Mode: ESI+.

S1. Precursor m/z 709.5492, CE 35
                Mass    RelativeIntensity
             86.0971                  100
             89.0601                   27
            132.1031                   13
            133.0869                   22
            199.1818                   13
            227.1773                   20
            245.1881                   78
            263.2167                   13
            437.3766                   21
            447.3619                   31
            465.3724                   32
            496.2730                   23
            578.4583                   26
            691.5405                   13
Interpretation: By mass alone: 89.0601 C4H9O2+, 86.0971 C5H12N+. Possible markers: 89.0601 (polyethylene glycol unit), 86.0971 (leucine or isoleucine immonium). Eluted at 2.2 min.

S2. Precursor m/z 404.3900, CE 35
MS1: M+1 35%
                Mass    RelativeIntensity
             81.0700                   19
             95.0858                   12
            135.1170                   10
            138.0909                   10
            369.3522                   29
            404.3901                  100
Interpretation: Tentatively CC(C)CCCC(C)C1CCC2C3CC(N)C4CC(O)CCC4(C)C3CCC12C or a related isomer (C27H49NO, [M+H]+). Likely class: Steroids and steroid derivatives. Confidence 0.51. Eluted at 3.2 min.
Structure candidates for C27H49NO [M+H]+, most likely first: CC(C)CCCC(C)C1CCC2C3CC(N)C4CC(O)CCC4(C)C3CCC12C: 0.35 | CC(C)CCCC(C)C1CCC2C3CCC4CC(O)C(N)CC4(C)C3CCC12C: 0.12 | CC(C)CCCC(C)C1CCC2C3C(O)CC4CC(N)CCC4(C)C3CCC12C: 0.11 | CC(C)CCCC(C)C1CCC2C3CC(N)C4CCCC(O)C4(C)C3CCC12C: 0.05 | CC(C)CCCC(C)C1CCC2C3C(N)CC4CC(O)CCC4(C)C3CCC12C: 0.05 | other: 0.32
Peak assignments: 404.3901: C27H50NO+ precursor | 369.3522: C27H45+ (H2O + NH3 lost) | 138.0909: C8H12NO+ | 135.1170: C10H15+ | 95.0858: C7H11+ | 81.0700: C6H9+

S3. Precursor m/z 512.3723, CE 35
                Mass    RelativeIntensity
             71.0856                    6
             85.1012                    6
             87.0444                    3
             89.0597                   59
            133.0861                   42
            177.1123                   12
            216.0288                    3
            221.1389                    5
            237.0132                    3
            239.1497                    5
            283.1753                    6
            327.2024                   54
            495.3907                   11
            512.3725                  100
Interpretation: Tentative composition C25H55NO7P+. This spectrum alone may not be enough to confirm it. Confidence 0.73. The spectrum may be mixed. Eluted at 3.8 min.
Peak assignments: 512.3725: C25H55NO7P+ precursor | 87.0444: C4H7O2+ | 85.1012: C6H13+ | 71.0856: C5H11+

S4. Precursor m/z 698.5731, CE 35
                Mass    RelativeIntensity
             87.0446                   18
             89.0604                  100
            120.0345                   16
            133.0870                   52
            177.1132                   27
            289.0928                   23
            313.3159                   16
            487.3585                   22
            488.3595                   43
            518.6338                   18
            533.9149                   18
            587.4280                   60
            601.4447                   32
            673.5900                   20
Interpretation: Tentative composition C44H76NO5+. This spectrum alone may not be enough to confirm it. Some main peaks are unassigned, so the spectrum may be mixed. Eluted at 3.4 min.

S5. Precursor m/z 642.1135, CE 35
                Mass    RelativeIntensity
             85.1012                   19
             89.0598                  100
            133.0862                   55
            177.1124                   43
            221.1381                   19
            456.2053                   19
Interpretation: By mass alone: 89.0598 C4H9O2+, 85.1012 C6H13+. Possible markers: 89.0598 (polyethylene glycol unit). The spectrum may be mixed. Eluted at 3.6 min.

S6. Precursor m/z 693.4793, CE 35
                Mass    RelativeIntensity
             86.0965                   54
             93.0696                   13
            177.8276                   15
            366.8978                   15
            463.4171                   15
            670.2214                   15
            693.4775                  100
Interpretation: By mass alone: 93.0696 C7H9+, 86.0965 C5H12N+. Possible markers: 86.0965 (leucine or isoleucine immonium). Eluted at 3.5 min.

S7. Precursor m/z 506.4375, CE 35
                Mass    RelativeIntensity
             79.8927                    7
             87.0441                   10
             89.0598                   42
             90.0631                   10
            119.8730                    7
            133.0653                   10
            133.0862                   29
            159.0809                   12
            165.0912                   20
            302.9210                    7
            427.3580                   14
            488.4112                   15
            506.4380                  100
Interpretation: By mass alone: 89.0598 C4H9O2+, 87.0441 C4H7O2+. Possible markers: 89.0598 (polyethylene glycol unit). The spectrum may be mixed. Eluted at 3.6 min.

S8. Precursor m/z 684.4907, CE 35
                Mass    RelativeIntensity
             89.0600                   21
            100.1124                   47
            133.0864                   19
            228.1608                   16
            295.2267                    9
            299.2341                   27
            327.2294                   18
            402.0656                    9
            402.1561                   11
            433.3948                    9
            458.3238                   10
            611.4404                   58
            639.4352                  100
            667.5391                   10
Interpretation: Tentative composition C34H70NO12+. This ion alone may not settle the call. The spectrum may be mixed. Eluted at 2.3 min.

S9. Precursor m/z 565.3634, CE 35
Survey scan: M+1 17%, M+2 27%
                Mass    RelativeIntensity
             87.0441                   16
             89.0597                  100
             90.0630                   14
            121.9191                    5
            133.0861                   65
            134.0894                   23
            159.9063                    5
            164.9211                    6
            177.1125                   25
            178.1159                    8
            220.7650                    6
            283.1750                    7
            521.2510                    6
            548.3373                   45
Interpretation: [M+NH4]+ of C24H50O13; probably dodecaethylene glycol, OCCOCCOCCOCCOCCOCCOCCOCCOCCOCCOCCOCCO or a near isomer. What was isolated is the M+1 isotope of that ion. Confidence 0.78. Eluted at 1.6 min.

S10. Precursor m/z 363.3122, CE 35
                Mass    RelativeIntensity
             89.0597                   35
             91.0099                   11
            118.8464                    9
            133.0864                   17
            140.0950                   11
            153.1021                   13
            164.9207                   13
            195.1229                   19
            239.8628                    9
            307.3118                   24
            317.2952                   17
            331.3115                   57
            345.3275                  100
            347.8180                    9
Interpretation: By mass alone: 153.1021 C8H13N2O+, 89.0597 C4H9O2+. Possible markers: 89.0597 (polyethylene glycol unit). The spectrum may be mixed. Eluted at 2.4 min.

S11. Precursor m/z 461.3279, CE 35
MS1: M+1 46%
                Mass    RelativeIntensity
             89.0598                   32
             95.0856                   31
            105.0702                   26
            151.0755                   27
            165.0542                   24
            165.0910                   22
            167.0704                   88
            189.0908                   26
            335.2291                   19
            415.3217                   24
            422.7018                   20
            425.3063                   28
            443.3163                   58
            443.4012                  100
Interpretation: Tentative composition C28H45O5+. Confidence 0.54. Eluted at 2.6 min.
Peak assignments: 443.3163: C28H43O4+ (H2O lost) | 425.3063: C28H41O3+ (2 H2O lost) | 415.3217: C27H43O3+ (CH2O2 lost) | 189.0908: C12H13O2+ | 167.0704: C9H11O3+ | 165.0910: C10H13O2+ | 165.0542: C9H9O3+ | 151.0755: C9H11O2+ | 105.0702: C8H9+ | 95.0856: C7H11+

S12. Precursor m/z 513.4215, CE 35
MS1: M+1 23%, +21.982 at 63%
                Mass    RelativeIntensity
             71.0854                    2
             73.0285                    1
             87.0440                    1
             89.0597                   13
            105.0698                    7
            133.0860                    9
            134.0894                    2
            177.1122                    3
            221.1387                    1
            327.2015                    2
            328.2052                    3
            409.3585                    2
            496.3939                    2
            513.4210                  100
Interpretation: Likely formula C26H54O8 ([M+NH4]+, ion C26H58NO8+). What was isolated is the M+1 isotope of that ion. Confidence 0.82. Eluted at 2.6 min.

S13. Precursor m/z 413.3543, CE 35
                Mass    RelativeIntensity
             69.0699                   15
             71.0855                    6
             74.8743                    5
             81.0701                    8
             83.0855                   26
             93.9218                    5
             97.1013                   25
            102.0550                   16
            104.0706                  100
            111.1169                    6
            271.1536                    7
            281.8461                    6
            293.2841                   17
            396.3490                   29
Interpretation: By mass alone: 111.1169 C8H15+, 104.0706 C4H10NO2+, 102.0550 C4H8NO2+, 97.1013 C7H13+, 83.0855 C6H11+, 81.0701 C6H9+, 71.0855 C5H11+, 69.0699 C5H9+. Eluted at 2.7 min.

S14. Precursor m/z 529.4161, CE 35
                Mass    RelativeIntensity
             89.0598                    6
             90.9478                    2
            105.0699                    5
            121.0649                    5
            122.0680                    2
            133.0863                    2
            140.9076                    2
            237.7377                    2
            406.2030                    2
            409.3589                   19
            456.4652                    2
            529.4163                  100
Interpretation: By mass alone: 121.0649 C8H9O+, 105.0699 C8H9+, 89.0598 C4H9O2+. Possible markers: 89.0598 (polyethylene glycol unit). Eluted at 2.3 min.

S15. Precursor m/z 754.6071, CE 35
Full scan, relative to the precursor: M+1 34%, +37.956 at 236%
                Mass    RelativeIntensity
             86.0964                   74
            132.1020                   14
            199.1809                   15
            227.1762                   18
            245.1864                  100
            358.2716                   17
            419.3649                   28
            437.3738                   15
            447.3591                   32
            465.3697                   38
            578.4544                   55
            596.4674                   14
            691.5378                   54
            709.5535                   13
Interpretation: By mass alone: 132.1020 C6H14NO2+, 86.0964 C5H12N+. Possible markers: 86.0964 (leucine or isoleucine immonium). Eluted at 2.2 min.

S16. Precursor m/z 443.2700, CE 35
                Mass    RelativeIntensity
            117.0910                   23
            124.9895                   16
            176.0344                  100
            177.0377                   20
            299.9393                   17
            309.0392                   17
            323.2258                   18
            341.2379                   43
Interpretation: By mass alone: 117.0910 C6H13O2+. Ranked ion formulas (unconfirmed): C21H39N4O4S+, score 0.10. Eluted at 3.7 min.

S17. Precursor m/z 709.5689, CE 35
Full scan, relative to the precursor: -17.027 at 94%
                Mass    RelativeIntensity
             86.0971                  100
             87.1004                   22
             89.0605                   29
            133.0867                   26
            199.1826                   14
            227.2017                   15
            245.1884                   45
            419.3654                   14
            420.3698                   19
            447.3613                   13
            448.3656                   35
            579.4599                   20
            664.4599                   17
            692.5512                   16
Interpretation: By mass alone: 86.0971 C5H12N+. Possible markers: 86.0971 (leucine or isoleucine immonium). Eluted at 3.6 min.

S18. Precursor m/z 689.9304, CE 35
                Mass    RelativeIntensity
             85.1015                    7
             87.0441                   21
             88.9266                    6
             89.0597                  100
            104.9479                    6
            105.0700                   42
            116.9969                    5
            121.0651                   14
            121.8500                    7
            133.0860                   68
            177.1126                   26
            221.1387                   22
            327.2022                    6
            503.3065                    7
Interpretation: By mass alone: 121.0651 C8H9O+, 105.0700 C8H9+, 89.0597 C4H9O2+, 87.0441 C4H7O2+, 85.1015 C6H13+. Possible markers: 89.0597 (polyethylene glycol unit). The spectrum may be mixed. Eluted at 1.7 min.

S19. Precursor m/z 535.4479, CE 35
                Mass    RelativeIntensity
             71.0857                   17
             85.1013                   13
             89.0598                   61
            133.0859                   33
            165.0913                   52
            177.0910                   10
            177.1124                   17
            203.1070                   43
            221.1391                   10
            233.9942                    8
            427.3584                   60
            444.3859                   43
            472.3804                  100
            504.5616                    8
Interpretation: Tentative composition C32H59N2O4+. Confidence 0.74. The spectrum may be mixed. Eluted at 3.8 min.
Peak assignments: 472.3804: C30H50NO3+ (C2H9NO lost) | 427.3584: C29H47O2+ | 203.1070: C13H15O2+ | 177.0910: C11H13O2+ | 165.0913: C10H13O2+ | 85.1013: C6H13+ | 71.0857: C5H11+

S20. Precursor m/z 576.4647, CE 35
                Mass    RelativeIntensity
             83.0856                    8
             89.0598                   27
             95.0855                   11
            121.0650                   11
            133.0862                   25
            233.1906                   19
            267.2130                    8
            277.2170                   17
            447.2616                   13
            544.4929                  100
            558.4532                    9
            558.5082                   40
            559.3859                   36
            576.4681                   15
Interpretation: By mass alone: 121.0650 C8H9O+, 95.0855 C7H11+, 89.0598 C4H9O2+, 83.0856 C6H11+. Possible markers: 89.0598 (polyethylene glycol unit). Eluted at 3.2 min.

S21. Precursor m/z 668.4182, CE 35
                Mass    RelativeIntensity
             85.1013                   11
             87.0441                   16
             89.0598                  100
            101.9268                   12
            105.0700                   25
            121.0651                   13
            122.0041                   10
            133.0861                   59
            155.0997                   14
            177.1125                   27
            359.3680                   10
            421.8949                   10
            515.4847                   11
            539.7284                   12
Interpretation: By mass alone: 121.0651 C8H9O+, 105.0700 C8H9+, 89.0598 C4H9O2+, 87.0441 C4H7O2+, 85.1013 C6H13+. Possible markers: 89.0598 (polyethylene glycol unit). The spectrum may be mixed. Eluted at 1.7 min.

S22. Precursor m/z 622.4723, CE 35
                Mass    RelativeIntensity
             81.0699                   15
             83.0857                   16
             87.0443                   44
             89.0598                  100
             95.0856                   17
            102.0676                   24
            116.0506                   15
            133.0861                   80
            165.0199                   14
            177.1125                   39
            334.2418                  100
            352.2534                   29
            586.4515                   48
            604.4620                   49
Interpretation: Mass differences fit H2O to 604.4620, 2 H2O to 586.4515. By mass alone: 95.0856 C7H11+, 89.0598 C4H9O2+, 87.0443 C4H7O2+, 83.0857 C6H11+, 81.0699 C6H9+. Possible markers: 89.0598 (polyethylene glycol unit). The spectrum may be mixed. Eluted at 3.6 min.

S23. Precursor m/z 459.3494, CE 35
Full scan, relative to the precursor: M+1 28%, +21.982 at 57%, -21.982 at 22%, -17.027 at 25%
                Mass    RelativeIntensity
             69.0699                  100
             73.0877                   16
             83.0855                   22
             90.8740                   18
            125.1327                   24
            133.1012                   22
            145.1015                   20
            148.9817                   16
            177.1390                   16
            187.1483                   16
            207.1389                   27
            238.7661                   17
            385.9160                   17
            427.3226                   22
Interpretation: Mass differences fit CH4O to 427.3226. By mass alone: 145.1015 C11H13+, 125.1327 C9H17+, 83.0855 C6H11+, 69.0699 C5H9+. Ranked ion formulas (unconfirmed): C29H47O4+, score 0.37. Eluted at 3.5 min.

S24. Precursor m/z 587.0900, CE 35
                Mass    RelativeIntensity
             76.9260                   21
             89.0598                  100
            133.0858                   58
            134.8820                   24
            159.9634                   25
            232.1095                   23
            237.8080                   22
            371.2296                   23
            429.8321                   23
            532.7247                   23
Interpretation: By mass alone: 89.0598 C4H9O2+. Possible markers: 89.0598 (polyethylene glycol unit). Ranked ion formulas (unconfirmed): C23H23O18+, score 0.39. Eluted at 1.5 min.

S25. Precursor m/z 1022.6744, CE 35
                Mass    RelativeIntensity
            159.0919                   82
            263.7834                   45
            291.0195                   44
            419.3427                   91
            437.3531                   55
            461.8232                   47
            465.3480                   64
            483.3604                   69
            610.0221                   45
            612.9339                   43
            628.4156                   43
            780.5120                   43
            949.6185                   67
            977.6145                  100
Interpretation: Mass differences fit C2H7N to 977.6145. By mass alone: 159.0919 C10H11N2+. Possible markers: 159.0919 (tryptophan immonium). Eluted at 3.6 min.

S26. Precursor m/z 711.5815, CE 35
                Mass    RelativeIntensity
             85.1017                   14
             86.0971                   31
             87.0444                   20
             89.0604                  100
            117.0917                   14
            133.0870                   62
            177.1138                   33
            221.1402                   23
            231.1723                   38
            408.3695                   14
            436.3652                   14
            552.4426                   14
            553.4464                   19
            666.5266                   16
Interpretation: By mass alone: 117.0917 C6H13O2+, 89.0604 C4H9O2+, 87.0444 C4H7O2+, 86.0971 C5H12N+, 85.1017 C6H13+. Possible markers: 89.0604 (polyethylene glycol unit), 86.0971 (leucine or isoleucine immonium). The spectrum may be mixed. Eluted at 3.7 min.

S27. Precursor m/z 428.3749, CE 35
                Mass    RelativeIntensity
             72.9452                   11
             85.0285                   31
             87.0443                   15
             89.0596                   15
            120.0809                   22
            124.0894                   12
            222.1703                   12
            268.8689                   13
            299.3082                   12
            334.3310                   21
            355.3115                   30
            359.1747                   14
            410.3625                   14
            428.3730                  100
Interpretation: Tentative composition C25H50NO4+. Eluted at 2.7 min.

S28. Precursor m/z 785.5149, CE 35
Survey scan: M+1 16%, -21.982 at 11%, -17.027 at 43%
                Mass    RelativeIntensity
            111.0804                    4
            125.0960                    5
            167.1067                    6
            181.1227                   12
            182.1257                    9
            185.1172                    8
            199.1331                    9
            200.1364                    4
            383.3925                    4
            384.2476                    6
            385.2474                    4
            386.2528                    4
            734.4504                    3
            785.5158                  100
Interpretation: Tentative composition C41H73N2O12+. This ion alone may not settle the call. Confidence 0.77. Eluted at 2.6 min.
Peak assignments: 785.5158: C41H73N2O12+ precursor | 386.2528: C20H36NO6+ | 385.2474: C20H35NO6+• | 199.1331: C11H19O3+ | 185.1172: C10H17O3+ | 181.1227: C11H17O2+ | 167.1067: C10H15O2+ | 125.0960: C8H13O+ | 111.0804: C7H11O+

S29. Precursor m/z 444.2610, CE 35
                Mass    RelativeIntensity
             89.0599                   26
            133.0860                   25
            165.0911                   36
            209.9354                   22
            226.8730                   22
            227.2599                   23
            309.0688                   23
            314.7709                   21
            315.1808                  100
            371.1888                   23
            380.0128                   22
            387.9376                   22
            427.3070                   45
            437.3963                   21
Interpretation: By mass alone: 89.0599 C4H9O2+. Possible markers: 89.0599 (polyethylene glycol unit). Eluted at 2.6 min.

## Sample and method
Species: Homo sapiens
Instrument: Obitrap ID-X Tribrid
Clinical group: deceased body donor
Time: 219 days post-mortem
Decomposition stage: Skeletonised
Method: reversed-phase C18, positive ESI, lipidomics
Material: tibial bone
Project: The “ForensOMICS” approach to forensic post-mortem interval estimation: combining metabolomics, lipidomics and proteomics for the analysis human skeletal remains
